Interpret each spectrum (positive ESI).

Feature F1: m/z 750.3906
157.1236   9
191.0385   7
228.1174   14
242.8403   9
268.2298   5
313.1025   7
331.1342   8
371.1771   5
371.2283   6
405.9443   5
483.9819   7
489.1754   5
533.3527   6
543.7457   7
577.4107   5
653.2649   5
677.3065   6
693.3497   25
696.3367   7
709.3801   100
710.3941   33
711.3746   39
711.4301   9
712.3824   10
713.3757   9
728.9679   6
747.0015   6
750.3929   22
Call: Tentative formulas, best first: C35H60NO16+ 0.24. Eluted at 9.8 min.

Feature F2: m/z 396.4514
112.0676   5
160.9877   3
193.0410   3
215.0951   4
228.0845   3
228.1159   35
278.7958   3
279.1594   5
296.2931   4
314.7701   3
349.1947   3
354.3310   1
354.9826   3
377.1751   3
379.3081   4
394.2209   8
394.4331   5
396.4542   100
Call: Best ion formula, uncertain: C27H58N+. A better scan would help confirm this. Eluted at 9.2 min.

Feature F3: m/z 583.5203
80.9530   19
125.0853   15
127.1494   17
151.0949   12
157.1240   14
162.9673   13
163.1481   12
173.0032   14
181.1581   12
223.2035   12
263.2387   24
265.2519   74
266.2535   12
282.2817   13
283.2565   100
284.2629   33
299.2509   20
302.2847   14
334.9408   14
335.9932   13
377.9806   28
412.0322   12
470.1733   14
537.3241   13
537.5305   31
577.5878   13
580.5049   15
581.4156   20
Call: Low-mass fragments fit 157.1240 C9H17O2+, 127.1494 C9H19+. Eluted at 9.5 min.

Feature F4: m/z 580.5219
157.1146   7
174.9757   6
183.0936   8
228.1190   16
240.9855   8
262.0530   6
264.2655   39 "C18H34N+"
280.2611   6 "C18H34NO+"
281.2833   7 "C19H37O+"
282.2775   31 "C18H36NO+"
299.3022   8
300.2880   18 "C18H38NO2+"
311.3144   15
318.2957   7
355.2859   8 "C21H39O4+"
411.1057   7
413.2936   6
449.3440   8
522.1234   6
522.6080   6
536.9678   6
562.5162   38 "C36H68NO3+ (loss of H2O)"
562.5721   6
563.5323   7
577.4385   7
578.5892   10
578.6602   100
580.5300   61 "precursor"
Call: Best ion formula, uncertain: C36H70NO4+. A better scan would help confirm this. Eluted at 9.2 min.

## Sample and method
Species: Homo sapiens
Acquired on: maXis
Preparation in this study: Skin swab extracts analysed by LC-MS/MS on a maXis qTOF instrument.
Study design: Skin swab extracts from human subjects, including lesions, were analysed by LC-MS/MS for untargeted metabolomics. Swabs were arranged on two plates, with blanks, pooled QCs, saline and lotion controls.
Material: skin swab extract
Data set: skin swabs
